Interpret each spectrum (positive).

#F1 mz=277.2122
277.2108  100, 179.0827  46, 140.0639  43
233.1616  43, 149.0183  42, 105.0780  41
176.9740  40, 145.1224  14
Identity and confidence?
The ion is C16H30NaO2+. Another ion of the same compound would help confirm this. Some main peaks are unassigned, so the spectrum may be mixed. Retention 7.4 min.

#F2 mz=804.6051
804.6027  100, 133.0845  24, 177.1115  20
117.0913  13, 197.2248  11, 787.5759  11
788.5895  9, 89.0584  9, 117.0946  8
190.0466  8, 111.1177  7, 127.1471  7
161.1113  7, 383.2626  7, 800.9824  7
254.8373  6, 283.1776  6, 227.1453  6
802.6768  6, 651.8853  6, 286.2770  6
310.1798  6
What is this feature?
Losses from the precursor: NH3 to 787.5759. Low-mass fragments fit 127.1471 C9H19+, 111.1177 C8H15+, 89.0584 C4H9O2+. Commonly read as 89.0584 (polyethylene glycol unit), though other structures fit. Retention 7.4 min.

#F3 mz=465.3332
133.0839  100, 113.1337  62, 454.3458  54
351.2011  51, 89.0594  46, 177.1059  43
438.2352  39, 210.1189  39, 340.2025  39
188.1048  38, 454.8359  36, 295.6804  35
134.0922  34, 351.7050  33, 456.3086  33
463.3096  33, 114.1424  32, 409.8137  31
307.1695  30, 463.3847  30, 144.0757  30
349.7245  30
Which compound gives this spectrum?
Low-mass fragments fit 144.0757 C5H10N3O2+, 113.1337 C8H17+, 89.0594 C4H9O2+. Commonly read as 89.0594 (polyethylene glycol unit), though other structures fit. Retention 7.7 min.

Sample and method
Sample origin: Homo sapiens
Mass spectrometer: maXis
Clinical group: healthy
Material: skin swab, Foot
Method: C18 positive ESI, maXis Q-TOF
Time: week 6.5
Treatment: common beauty products applied
Study: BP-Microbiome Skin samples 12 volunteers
